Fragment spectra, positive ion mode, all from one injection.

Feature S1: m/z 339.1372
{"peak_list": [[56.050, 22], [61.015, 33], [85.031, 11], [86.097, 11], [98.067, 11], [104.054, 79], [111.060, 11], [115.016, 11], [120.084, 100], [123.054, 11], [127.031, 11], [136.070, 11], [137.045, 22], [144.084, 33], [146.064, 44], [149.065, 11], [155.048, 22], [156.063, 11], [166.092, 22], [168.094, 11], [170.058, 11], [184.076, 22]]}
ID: Low-mass fragments fit 86.097 C5H12N+, 56.050 C3H6N+. Retention time: 2.5 min.

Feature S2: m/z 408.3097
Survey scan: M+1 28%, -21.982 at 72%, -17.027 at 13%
{"peak_list": [[55.052, 4], [60.082, 12, "C3H10N+"], [67.058, 9], [81.077, 7], [83.088, 4], [85.030, 100, "C4H5O2+"], [89.061, 6], [95.091, 7], [97.103, 4], [105.072, 4], [107.088, 4], [109.102, 12, "C8H13+"], [111.115, 4], [121.105, 4], [123.124, 4], [130.159, 4], [149.130, 6], [195.123, 6], [267.057, 6], [341.263, 30], [400.335, 83], [408.306, 33]]}
ID: Ion C22H43NNaO4+, likely [M+Na]+ of C22H43NO4; structure open. This ion alone may not settle the call. Retention time: 2.5 min.

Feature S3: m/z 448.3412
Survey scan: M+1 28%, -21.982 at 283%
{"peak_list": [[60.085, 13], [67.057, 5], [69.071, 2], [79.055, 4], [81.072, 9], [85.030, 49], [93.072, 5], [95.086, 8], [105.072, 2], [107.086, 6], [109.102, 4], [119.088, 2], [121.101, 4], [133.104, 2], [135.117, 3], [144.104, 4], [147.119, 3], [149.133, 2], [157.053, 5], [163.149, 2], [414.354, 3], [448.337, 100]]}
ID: Low-mass fragments fit 147.119 C11H15+, 109.102 C8H13+, 95.086 C7H11+, 93.072 C7H9+, 85.030 C4H5O2+, 81.072 C6H9+, 79.055 C6H7+. Retention time: 2.5 min.

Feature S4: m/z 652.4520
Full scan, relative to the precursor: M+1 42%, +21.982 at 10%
{"peak_list": [[60.085, 3], [81.069, 2], [85.031, 17], [86.099, 2], [144.106, 3], [184.074, 61, "C5H15NO4P+"], [209.165, 2], [210.147, 2], [227.198, 2], [241.151, 2], [269.184, 3], [283.192, 2], [293.274, 3], [297.205, 2], [311.234, 2], [325.246, 2], [327.287, 2], [337.241, 2], [395.307, 6], [436.332, 15], [454.385, 100], [511.456, 3]]}
ID: Ion formula probably C33H67NO9P+. Retention time: 2.5 min.

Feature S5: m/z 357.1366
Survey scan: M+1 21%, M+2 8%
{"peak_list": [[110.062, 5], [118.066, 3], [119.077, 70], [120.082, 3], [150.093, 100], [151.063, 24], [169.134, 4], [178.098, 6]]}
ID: Candidate ion formulas, none certain: C18H21N4O2S+ 0.49. Retention time: 2.5 min.

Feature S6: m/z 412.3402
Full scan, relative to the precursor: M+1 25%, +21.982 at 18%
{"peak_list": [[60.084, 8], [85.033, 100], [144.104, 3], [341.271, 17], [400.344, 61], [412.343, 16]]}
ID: Composition C24H46NO4+; not identified further. Some main peaks are unassigned, so the spectrum may be mixed. Retention time: 2.5 min.

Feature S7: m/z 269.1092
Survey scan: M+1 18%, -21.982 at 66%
{"peak_list": [[59.062, 8, "C2H7N2+"], [67.057, 8], [81.048, 8], [82.071, 16], [100.078, 8, "C5H10NO+ (loss of C5H8NNaO4)"], [109.079, 32], [110.063, 58], [118.090, 8], [119.040, 16], [122.044, 8], [123.023, 8], [124.033, 8], [125.081, 8], [127.088, 66, "C6H11N2O+ (loss of C4H7NaO4)"], [128.072, 8, "C6H10NO2+ (loss of C4H8NNaO3)"], [137.047, 100, "C4H9O5+ (loss of C6H9N2Na)"], [151.084, 16, "C6H12N2NaO+ (loss of C4H6O4)"], [169.097, 16], [179.096, 24], [233.093, 24], [251.104, 32, "C10H16N2NaO4+ (loss of H2O)"], [269.112, 24, "precursor"]]}
ID: Ion C10H18N2NaO5+, likely [M+Na]+ of C10H18N2O5; structure open. This ion alone may not settle the call. Retention time: 2.6 min.

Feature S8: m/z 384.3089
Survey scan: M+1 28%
{"peak_list": [[57.076, 3], [59.054, 3], [60.084, 12], [81.074, 3], [83.049, 3], [84.082, 3], [85.033, 74], [97.100, 3], [98.101, 3], [98.892, 3], [107.085, 3], [109.105, 6], [111.080, 6], [117.101, 3], [120.085, 3], [123.091, 3], [127.077, 6, "C7H11O2+"], [137.050, 3], [144.102, 3], [223.215, 6], [240.233, 100, "C15H30NO+ (loss of C7H12O3)"], [325.244, 9]]}
ID: Ion formula probably C22H42NO4+. Retention time: 2.6 min.

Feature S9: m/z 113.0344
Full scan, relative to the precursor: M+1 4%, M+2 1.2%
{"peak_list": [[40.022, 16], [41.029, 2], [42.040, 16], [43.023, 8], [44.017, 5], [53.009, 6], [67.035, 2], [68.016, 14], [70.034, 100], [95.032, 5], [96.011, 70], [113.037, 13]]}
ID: Ion C4H5N2O2+, likely [M+H]+ of C4H4N2O2; structure open. Some main peaks are unassigned, so the spectrum may be mixed. Retention time: 2.6 min.

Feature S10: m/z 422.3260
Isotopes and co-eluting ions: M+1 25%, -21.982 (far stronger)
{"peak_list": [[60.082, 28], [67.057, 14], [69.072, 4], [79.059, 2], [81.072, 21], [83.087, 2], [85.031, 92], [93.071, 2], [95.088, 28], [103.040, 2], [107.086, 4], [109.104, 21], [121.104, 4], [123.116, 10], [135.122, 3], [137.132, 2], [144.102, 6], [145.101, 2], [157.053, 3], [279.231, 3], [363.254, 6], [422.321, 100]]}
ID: Low-mass fragments fit 81.072 C6H9+, 60.082 C3H10N+. Retention time: 2.6 min.

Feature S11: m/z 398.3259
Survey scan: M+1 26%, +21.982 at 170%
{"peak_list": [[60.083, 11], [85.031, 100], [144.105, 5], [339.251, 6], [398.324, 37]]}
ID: Ion formula probably C23H44NO4+. This spectrum alone may not be enough to confirm it. Some main peaks are unassigned, so the spectrum may be mixed. Retention time: 2.6 min.

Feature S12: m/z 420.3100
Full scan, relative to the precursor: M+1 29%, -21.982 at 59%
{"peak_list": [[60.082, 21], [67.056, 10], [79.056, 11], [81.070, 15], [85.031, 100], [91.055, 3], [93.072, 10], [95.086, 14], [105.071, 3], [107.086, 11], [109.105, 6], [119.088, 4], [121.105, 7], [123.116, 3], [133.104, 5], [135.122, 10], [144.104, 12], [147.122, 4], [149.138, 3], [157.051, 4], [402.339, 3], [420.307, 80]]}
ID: Low-mass fragments fit 95.086 C7H11+, 93.072 C7H9+, 79.056 C6H7+, 60.082 C3H10N+. Retention time: 2.6 min.

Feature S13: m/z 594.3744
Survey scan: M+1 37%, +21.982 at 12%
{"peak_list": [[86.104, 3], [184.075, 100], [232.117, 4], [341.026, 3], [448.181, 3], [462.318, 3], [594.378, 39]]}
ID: A weak lead: PC 21:1;O, C29H56NO9P, [M+H]+. Retention time: 2.6 min.

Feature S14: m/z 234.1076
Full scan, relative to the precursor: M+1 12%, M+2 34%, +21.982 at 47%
{"peak_list": [[42.036, 4], [43.019, 4, "C2H3O+ (loss of C6H13N3O4)"], [44.052, 6], [55.057, 6], [60.048, 55], [70.030, 31, "C3H4NO+ (loss of C5H12N2O4)"], [83.054, 8], [84.048, 6], [87.055, 24, "C3H7N2O+ (loss of C5H9NO4)"], [88.040, 25, "C3H6NO2+ (loss of C5H10N2O3)"], [101.064, 8], [102.057, 100, "C4H8NO2+ (loss of C4H8N2O3)"], [111.045, 27, "C6H7O2+ (loss of C2H9N3O3)"], [112.038, 11], [113.027, 11], [115.051, 60, "C4H7N2O2+ (loss of C4H9NO3)"], [130.050, 14, "C5H8NO3+ (loss of C3H8N2O2)"], [147.081, 17], [155.071, 21], [157.065, 23], [173.082, 27], [217.105, 6]]}
ID: Ion formula probably C8H16N3O5+. This spectrum alone may not be enough to confirm it. Retention time: 2.6 min.
Possible structures for C8H15N3O5 [M+H]+ (probability): Ser-Gln, NC(=O)CCC(NC(=O)C(N)CO)C(=O)O 33%; something else 67%

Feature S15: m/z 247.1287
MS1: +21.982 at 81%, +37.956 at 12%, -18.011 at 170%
{"peak_list": [[43.021, 3], [55.021, 2], [60.048, 3], [69.035, 3], [70.032, 9], [82.067, 16, "C5H8N+ (loss of C5H11NO5)"], [83.063, 7], [84.049, 9], [86.063, 3], [96.012, 5], [109.079, 10], [110.061, 39, "C6H8NO+ (loss of C4H11NO4)"], [113.036, 100, "C4H5N2O2+ (loss of C6H14O3)"], [114.036, 3], [115.042, 5], [125.073, 39, "C6H9N2O+ (loss of C4H10O4)"], [127.086, 26], [128.072, 17, "C6H10NO2+ (loss of C4H9NO3)"], [151.087, 15, "C8H11N2O+ (loss of C2H8O4)"], [152.072, 17, "C8H10NO2+ (loss of C2H9NO3)"], [167.086, 3], [169.097, 11, "C8H13N2O2+ (loss of C2H6O3)"]]}
ID: Ion C10H19N2O5+, likely [M+H]+ of C10H18N2O5; structure open. Retention time: 2.6 min.
Possible structures for C10H18N2O5 [M+H]+ (probability): CC(=O)NC1C(O)OC(C)C(O)C1NC(C)=O 13%; 2,4-diacetamido-2,4,6-trideoxy-altrose, CC(=O)NC1C(C)OC(O)C(NC(C)=O)C1O 11%; something else 76%

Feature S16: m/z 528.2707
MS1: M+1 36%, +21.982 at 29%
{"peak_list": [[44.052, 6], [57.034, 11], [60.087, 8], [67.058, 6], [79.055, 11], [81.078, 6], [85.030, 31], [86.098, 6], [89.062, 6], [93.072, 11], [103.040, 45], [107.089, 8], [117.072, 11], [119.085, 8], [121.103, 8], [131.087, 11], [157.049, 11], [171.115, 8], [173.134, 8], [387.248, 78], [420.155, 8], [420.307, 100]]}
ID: Low-mass fragments fit 131.087 C10H11+, 121.103 C9H13+, 93.072 C7H9+, 86.098 C5H12N+, 85.030 C4H5O2+, 79.055 C6H7+, 57.034 C3H5O+. Retention time: 2.6 min.

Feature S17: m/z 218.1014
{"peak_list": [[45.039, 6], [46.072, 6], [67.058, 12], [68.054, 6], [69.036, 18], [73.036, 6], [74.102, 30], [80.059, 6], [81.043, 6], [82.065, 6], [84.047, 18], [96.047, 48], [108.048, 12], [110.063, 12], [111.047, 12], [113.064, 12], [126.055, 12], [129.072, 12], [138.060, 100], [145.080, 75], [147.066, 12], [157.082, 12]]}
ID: Ion formula probably C9H16NO5+. Some main peaks are unassigned, so the spectrum may be mixed. Retention time: 2.6 min.

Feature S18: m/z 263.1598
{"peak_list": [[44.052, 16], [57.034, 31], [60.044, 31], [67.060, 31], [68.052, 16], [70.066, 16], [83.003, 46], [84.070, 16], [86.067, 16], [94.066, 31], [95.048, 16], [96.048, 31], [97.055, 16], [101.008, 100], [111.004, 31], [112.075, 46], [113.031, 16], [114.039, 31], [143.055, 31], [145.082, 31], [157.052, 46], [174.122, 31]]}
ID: Low-mass fragments fit 70.066 C4H8N+, 60.044 C2H6NO+, 57.034 C3H5O+. Often a marker: 70.066 (proline immonium); isomers are possible. Retention time: 2.6 min.

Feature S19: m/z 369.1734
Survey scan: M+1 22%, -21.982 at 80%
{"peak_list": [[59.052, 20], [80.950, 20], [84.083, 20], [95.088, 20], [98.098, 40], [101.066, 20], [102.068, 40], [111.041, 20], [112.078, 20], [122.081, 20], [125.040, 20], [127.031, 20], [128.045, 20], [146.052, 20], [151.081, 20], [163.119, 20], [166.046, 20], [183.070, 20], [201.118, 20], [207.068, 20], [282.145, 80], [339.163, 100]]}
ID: Low-mass fragments fit 122.081 C4H12NO3+, 98.098 C6H12N+, 95.088 C7H11+, 84.083 C5H10N+. Often a marker: 84.083 (lysine or pipecolate immonium); isomers are possible. Retention time: 2.6 min.

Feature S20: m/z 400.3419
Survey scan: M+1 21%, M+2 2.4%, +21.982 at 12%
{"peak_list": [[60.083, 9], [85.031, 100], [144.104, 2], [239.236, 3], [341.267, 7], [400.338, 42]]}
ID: Ion formula probably C23H46NO4+. This spectrum alone may not be enough to confirm it. Some main peaks are unassigned, so the spectrum may be mixed. Retention time: 2.6 min.

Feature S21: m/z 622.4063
{"peak_list": [[184.074, 100, "C5H15NO4P+"], [496.340, 6, "C24H51NO7P+ (loss of C7H10O2)"], [562.214, 6], [578.240, 10], [622.403, 8]]}
ID: Probably PC 23:1;O, C31H60NO9P, as [M+H]+. The spectrum may be mixed. Retention time: 2.6 min.

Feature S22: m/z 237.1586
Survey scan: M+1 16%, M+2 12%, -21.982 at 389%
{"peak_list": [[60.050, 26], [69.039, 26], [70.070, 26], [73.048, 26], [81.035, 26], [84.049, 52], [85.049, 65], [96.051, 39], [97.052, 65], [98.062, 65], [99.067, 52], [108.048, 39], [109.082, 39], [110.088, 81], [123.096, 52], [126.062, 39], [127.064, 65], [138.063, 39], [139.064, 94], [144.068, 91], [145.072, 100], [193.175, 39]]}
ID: Low-mass fragments fit 98.062 C5H8NO+. Retention time: 2.6 min.

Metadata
Species: Haliotis discus hannai
Instrument: ABI Sciex 5600 TripleTOF
Acclimation: 30 °C for 62 days
Treatment: 31 °C acute heat for 3 hours
Method: positive ion mode, HILIC
Material: hepatopancreas
This injection: heat exposure: group H exposure to 31°C for 3hours; chromatography: HILIC; Acquity UPLC BEH Amide (100 x 2.1mm, 1.7µm)
Project: Metabolomics Adaptation of Juvenile Pacific Abalone Haliotis discus hannai to Heat Stress
